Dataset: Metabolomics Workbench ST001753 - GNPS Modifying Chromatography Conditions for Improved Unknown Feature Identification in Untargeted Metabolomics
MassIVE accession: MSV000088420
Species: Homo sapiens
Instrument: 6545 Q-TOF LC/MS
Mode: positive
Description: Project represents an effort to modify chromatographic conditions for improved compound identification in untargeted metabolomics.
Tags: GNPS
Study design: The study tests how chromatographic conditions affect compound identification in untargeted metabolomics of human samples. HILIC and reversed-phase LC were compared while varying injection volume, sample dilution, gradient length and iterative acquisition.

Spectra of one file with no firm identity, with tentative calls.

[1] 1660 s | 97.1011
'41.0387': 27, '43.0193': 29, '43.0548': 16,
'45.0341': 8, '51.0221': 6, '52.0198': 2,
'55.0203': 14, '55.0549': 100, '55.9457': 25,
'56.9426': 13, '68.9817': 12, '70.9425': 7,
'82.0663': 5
Formula candidates: C7H13+, score 0.68. Assuming C7H13+: fragment formulas: 55.0549 C4H7+, 43.0548 C3H7+, 41.0387 C3H5+. Precursor loses C3H6 to 55.0549, C4H8 to 41.0387.

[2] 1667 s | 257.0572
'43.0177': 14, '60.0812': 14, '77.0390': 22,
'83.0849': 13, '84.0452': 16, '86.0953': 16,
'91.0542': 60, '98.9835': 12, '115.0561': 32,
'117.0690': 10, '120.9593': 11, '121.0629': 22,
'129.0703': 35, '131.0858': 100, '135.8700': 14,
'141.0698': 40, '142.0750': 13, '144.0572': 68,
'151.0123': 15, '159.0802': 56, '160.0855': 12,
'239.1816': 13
Precursor loses H3PO4 to 159.0802. Low-mass fragments fit 131.0858 C10H11+, 129.0703 C10H9+, 117.0690 C9H9+, 91.0542 C7H7+, 83.0849 C6H11+, 77.0390 C6H5+, 43.0177 C2H3O+.

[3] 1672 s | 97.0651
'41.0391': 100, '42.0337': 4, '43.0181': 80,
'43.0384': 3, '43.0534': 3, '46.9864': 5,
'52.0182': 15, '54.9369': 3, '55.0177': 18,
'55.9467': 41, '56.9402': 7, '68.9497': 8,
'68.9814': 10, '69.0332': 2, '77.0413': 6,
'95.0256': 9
Likely formula C6H8O ([M+H]+, ion C6H9O+).
Peaks: 41.0391 C3H5+ (C3H4O lost); 43.0181 C2H3O+ (C4H6 lost); 55.0177 C3H3O+ (C3H6 lost)

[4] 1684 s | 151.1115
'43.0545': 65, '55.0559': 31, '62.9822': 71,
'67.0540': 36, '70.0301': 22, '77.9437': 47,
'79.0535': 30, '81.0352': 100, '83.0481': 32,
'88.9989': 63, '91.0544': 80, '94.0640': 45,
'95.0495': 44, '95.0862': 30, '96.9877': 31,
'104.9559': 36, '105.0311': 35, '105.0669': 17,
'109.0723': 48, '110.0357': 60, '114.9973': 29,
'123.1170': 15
Composition C10H15O+; not identified further. Much of the strong signal is not assigned to this ion.

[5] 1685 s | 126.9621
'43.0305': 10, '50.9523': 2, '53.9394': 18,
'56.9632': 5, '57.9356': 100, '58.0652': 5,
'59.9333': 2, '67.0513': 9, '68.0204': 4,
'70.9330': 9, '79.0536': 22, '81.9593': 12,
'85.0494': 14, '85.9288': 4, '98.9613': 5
Reads as inorganic or metal-containing ion.

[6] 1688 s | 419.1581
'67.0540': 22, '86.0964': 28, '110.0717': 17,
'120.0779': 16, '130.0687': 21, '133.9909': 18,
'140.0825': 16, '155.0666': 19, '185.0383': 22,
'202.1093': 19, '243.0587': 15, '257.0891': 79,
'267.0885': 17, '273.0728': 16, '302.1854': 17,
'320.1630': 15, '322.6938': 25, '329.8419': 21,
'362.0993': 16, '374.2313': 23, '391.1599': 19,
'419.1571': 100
[M+Na]+ of C22H24N2O5; a weak lead is Benazeprilat, O=C(O)CN1C(=O)C(NC(CCc2ccccc2)C(=O)O)CCc2ccccc21 or something close to it.
Candidates for C22H24N2O5 [M+Na]+, with the chance of each: Benazeprilat, O=C(O)CN1C(=O)C(NC(CCc2ccccc2)C(=O)O)CCc2ccccc21 (62%); not listed (38%)
Peaks: 67.0540 C5H7+; 86.0964 C5H12N+; 120.0779 C6H11NNa+; 155.0666 C3H11N2O5+; 202.1093 C12H14N2O+•; 257.0891 C12H14N2NaO3+; 267.0885 C17H12N2Na+; 273.0728 C13H14NaO5+; 362.0993 C19H17NNaO5+ (C3H7N lost); 419.1571 C22H24N2NaO5+ (precursor)

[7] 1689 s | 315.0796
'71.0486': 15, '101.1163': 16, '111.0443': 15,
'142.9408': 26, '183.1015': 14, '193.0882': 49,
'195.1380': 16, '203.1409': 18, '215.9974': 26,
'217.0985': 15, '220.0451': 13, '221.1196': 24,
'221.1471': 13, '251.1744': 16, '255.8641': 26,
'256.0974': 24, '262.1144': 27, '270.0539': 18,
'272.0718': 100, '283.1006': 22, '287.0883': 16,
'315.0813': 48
Low-mass fragments fit 111.0443 C6H7O2+.

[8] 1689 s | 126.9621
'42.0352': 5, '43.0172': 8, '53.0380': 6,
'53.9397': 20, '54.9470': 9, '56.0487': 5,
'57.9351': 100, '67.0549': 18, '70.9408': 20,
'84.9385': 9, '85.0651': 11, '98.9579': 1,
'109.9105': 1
Reads as inorganic or metal-containing ion.

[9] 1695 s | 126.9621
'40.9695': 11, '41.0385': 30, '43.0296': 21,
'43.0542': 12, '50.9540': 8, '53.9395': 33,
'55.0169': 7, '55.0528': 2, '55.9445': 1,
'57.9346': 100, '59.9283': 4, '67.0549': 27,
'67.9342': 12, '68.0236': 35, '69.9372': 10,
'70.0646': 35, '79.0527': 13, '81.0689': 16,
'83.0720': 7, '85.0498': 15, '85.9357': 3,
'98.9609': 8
Reads as inorganic or metal-containing ion. A better scan would help confirm this.

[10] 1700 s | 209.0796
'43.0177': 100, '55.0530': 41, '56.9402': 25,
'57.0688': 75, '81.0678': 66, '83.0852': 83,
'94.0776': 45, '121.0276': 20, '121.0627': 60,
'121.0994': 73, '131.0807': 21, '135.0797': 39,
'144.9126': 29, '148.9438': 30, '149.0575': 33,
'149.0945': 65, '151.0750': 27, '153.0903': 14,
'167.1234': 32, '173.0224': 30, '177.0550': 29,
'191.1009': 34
Ion formula probably C11H13O4+. Much of the strong signal is not assigned to this ion.

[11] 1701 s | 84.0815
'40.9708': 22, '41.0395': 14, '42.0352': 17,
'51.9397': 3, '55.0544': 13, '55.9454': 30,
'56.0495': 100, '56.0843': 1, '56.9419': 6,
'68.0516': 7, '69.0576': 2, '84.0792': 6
Likely formula C5H9N ([M+H]+, ion C5H10N+).
Candidates for C5H9N [M+H]+, with the chance of each: Pentanenitrile, CCCCC#N (22%); 1,2,3,6-Tetrahydropyridine, C1=CCNCC1 (8%); Tetrahydropyridine, C1=CNCCC1 (3%); not listed (67%)
Peaks: 41.0395 C3H5+ (C2H5N lost); 55.0544 C4H7+ (CH3N lost); 56.0495 C3H6N+ (C2H4 lost)

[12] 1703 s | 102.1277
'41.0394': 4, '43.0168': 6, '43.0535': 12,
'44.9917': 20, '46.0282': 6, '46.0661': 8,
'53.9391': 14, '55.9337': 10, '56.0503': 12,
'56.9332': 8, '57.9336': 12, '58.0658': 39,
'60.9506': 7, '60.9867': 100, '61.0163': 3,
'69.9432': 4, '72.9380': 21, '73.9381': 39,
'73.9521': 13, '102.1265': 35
Ion formula probably C6H16N+. The call may need more than this one scan. Much of the strong signal is not assigned to this ion.

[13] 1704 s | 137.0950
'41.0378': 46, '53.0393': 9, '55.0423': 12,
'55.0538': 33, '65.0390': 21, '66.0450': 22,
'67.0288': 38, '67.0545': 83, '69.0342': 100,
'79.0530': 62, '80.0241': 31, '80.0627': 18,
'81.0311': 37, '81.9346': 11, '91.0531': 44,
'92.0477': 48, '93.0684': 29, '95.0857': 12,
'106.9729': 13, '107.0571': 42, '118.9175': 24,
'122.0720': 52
Ion formula probably C9H13O+.
Peaks: 41.0378 C3H5+ (C6H8O lost); 53.0393 C4H5+ (C5H8O lost); 55.0538 C4H7+ (C5H6O lost); 65.0390 C5H5+ (C4H8O lost); 67.0545 C5H7+ (C4H6O lost); 69.0342 C4H5O+ (C5H8 lost); 91.0531 C7H7+ (C2H6O lost); 95.0857 C7H11+ (C2H2O lost); 122.0720 C8H10O+•

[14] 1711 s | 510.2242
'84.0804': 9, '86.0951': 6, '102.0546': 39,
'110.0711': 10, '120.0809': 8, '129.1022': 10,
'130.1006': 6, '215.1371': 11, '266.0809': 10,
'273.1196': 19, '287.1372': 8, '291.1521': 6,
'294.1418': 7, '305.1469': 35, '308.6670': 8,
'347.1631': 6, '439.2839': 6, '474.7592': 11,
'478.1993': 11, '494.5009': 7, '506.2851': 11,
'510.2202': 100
Precursor loses CH4O to 478.1993. Low-mass fragments fit 129.1022 C6H13N2O+, 120.0809 C8H10N+, 110.0711 C5H8N3+, 102.0546 C4H8NO2+, 84.0804 C5H10N+.

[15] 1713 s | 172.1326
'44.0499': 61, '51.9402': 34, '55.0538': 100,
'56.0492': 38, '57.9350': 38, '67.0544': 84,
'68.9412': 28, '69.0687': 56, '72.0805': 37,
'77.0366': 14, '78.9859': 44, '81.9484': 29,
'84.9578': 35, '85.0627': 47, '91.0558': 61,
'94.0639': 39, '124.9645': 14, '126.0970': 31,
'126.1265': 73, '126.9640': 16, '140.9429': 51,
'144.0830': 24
Likely formula C9H17NO2 ([M+H]+, ion C9H18NO2+). Much of the strong signal is not assigned to this ion.

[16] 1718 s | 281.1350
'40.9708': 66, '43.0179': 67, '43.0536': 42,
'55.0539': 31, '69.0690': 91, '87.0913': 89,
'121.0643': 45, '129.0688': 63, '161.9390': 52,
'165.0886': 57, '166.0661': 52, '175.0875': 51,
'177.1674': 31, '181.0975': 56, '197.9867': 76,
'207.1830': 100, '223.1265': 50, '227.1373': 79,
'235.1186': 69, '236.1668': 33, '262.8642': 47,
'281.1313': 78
Low-mass fragments fit 87.0913 C4H11N2+, 69.0690 C5H9+, 55.0539 C4H7+, 43.0536 C3H7+, 43.0179 C2H3O+.

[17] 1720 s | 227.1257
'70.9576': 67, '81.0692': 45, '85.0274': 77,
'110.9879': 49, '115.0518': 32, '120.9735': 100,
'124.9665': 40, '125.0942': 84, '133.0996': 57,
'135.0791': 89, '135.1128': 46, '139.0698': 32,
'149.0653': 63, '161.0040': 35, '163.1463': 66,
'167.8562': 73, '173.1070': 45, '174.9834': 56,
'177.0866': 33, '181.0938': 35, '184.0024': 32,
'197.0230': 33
Ion formula probably C12H19O4+. The call may need more than this one scan. Much of the strong signal is not assigned to this ion.

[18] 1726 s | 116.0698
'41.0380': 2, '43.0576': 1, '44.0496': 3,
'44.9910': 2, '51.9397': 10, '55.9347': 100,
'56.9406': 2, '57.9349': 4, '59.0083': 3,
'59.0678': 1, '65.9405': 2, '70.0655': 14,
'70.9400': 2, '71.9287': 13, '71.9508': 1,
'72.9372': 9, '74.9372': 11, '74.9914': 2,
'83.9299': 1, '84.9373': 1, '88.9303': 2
Composition C5H10NO2+; not identified further. Much of the strong signal is not assigned to this ion.

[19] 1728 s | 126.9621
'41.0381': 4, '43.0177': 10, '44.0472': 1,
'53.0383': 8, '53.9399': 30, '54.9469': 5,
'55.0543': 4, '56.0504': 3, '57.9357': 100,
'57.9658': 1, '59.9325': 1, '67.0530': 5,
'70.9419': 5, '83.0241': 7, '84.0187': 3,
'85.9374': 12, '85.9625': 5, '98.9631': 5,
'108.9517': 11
Reads as inorganic or metal-containing ion.

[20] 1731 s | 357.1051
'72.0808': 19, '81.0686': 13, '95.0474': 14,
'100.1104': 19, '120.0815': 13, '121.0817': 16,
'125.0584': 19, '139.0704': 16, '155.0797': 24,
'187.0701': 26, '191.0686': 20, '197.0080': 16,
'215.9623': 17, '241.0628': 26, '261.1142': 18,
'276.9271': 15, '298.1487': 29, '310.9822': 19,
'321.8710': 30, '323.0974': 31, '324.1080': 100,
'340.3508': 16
Formula candidates: C16H16F3N2O4+, score 0.19. Low-mass fragments fit 72.0808 C4H10N+.

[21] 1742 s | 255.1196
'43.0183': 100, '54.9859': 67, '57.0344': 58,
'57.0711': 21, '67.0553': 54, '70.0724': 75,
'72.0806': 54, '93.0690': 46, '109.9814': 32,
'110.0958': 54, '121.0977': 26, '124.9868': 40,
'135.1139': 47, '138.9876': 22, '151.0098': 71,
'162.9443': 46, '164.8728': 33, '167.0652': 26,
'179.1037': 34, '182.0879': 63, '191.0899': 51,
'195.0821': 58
Low-mass fragments fit 110.0958 C7H12N+, 93.0690 C7H9+, 72.0806 C4H10N+, 43.0183 C2H3O+.

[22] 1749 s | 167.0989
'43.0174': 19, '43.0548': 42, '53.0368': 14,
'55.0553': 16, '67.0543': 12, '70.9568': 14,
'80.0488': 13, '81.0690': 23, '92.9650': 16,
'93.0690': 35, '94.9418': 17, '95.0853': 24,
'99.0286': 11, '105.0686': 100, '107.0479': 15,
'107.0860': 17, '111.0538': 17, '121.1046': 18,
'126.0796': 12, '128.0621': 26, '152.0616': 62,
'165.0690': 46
Unknown.
